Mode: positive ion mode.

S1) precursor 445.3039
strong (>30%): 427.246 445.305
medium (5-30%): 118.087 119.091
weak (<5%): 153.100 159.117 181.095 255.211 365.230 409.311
The ion is C24H42N2NaO4+. This ion alone may not settle the call. Retention time: 7.1 min.

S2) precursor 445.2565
strong (>30%): 118.087 427.246 [C24H36NaO5+ (loss of H2O)] 445.256 [C24H38NaO6+ precursor]
medium (5-30%): 95.086 [C7H11+] 109.102 [C8H13+] 119.091 159.117 [C12H15+] 255.211 [C19H27+] 355.263 409.315
Likely formula C24H38O6 ([M+Na]+, ion C24H38NaO6+). This scan alone may not settle the call. Retention time: 7.1 min.

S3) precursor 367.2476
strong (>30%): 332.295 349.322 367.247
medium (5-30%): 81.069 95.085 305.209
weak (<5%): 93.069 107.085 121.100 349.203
The ion is C21H35O5+. This scan alone may not settle the call. Some main peaks are unassigned, so the spectrum may be mixed. Retention time: 7.1 min.

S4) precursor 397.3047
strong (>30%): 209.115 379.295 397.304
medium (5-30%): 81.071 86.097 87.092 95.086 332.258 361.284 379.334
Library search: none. Formula: undetermined. Precursor loses H2O to 379.295, 2 H2O to 361.284. Small ions: 95.086 C7H11+, 87.092 C4H11N2+, 86.097 C5H12N+, 81.071 C6H9+. Often a marker: 86.097 (leucine or isoleucine immonium); isomers are possible. Retention time: 7.1 min.

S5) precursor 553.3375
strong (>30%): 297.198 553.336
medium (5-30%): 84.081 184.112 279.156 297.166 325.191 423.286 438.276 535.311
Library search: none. Formula: undetermined. Small ions: 84.081 C5H10N+. Often a marker: 84.081 (lysine or pipecolate immonium); isomers are possible. Retention time: 7.1 min.

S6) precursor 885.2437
strong (>30%): 177.055 [C10H9O3+] 343.079 [C16H16NaO7+] 885.243 [C40H46NaO21+ precursor]
medium (5-30%): 145.029 [C9H5O2+] 149.021 [C6H6NaO3+] 199.037 [C10H8NaO3+] 385.090 [C18H18NaO8+] 579.148 597.160
weak (<5%): 329.085 [C12H18NaO9+]
Tentatively COc1cc(C=CC(=O)OCC2OC(COC(C)=O)(OC3OC(COC(C)=O)C(O)C(OC(C)=O)C3OC(C)=O)C(OC(=O)C=Cc3ccc(O)c(OC)c3)C2O)ccc1O or a related isomer (C40H46O21, [M+Na]+). Likely class: Carboxylic acids and derivatives. Retention time: 7.2 min.
Structure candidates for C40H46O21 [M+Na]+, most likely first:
- COc1cc(C=CC(=O)OCC2OC(COC(C)=O)(OC3OC(COC(C)=O)C(OC(C)=O)C(O)C3OC(C)=O)C(OC(=O)C=Cc3ccc(O)c(OC)c3)C2O)ccc1O (0.30)
- COc1cc(C=CC(=O)OCC2OC(COC(C)=O)(OC3OC(COC(C)=O)C(O)C(OC(C)=O)C3OC(C)=O)C(OC(=O)C=Cc3ccc(O)c(OC)c3)C2O)ccc1O (0.19)
- COc1cc(C=CC(=O)OCC2OC(COC(C)=O)(OC3OC(COC(C)=O)C(OC(C)=O)C(OC(C)=O)C3O)C(OC(=O)C=Cc3ccc(O)c(OC)c3)C2O)ccc1O (0.12)
- COc1cc(C=CC(=O)OCC2OC(CO)(OC3OC(COC(C)=O)C(OC(C)=O)C(OC(C)=O)C3OC(C)=O)C(OC(=O)C=Cc3ccc(O)c(OC)c3)C2O)ccc1O (0.06)
- other (0.33)

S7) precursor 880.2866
strong (>30%): 177.055 [C10H9O3+]
medium (5-30%): 109.029 [C6H5O2+] 127.039 [C6H7O3+] 145.029 [C9H5O2+] 169.050 [C8H9O4+] 303.086 [C16H15O6+] 345.097 [C18H17O7+]
weak (<5%): 81.034 285.076 557.167
Tentatively COc1cc(C=CC(=O)OCC2OC(COC(C)=O)(OC3OC(COC(C)=O)C(O)C(OC(C)=O)C3OC(C)=O)C(OC(=O)C=Cc3ccc(O)c(OC)c3)C2O)ccc1O or a related isomer (C40H46O21, [M+NH4]+). Likely class: Carboxylic acids and derivatives. Retention time: 7.2 min.
Structure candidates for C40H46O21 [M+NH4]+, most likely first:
- COc1cc(C=CC(=O)OCC2OC(COC(C)=O)(OC3OC(COC(C)=O)C(OC(C)=O)C(O)C3OC(C)=O)C(OC(=O)C=Cc3ccc(O)c(OC)c3)C2O)ccc1O (0.30)
- COc1cc(C=CC(=O)OCC2OC(COC(C)=O)(OC3OC(COC(C)=O)C(O)C(OC(C)=O)C3OC(C)=O)C(OC(=O)C=Cc3ccc(O)c(OC)c3)C2O)ccc1O (0.19)
- COc1cc(C=CC(=O)OCC2OC(COC(C)=O)(OC3OC(COC(C)=O)C(OC(C)=O)C(OC(C)=O)C3O)C(OC(=O)C=Cc3ccc(O)c(OC)c3)C2O)ccc1O (0.09)
- other (0.42)

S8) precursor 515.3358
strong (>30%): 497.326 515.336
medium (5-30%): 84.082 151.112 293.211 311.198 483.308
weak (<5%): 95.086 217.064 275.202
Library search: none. Formula: undetermined. Precursor loses H2O to 497.326. Small ions: 151.112 C10H15O+, 95.086 C7H11+, 84.082 C5H10N+. Retention time: 7.2 min.

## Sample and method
Source: Mus musculus
Mass spectrometer: Q Exactive
Preparation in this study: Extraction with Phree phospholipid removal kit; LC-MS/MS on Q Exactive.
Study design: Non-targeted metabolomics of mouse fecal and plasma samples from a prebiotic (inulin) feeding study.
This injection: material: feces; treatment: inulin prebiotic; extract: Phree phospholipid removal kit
Title: Plasma and Fecal Samples
MassIVE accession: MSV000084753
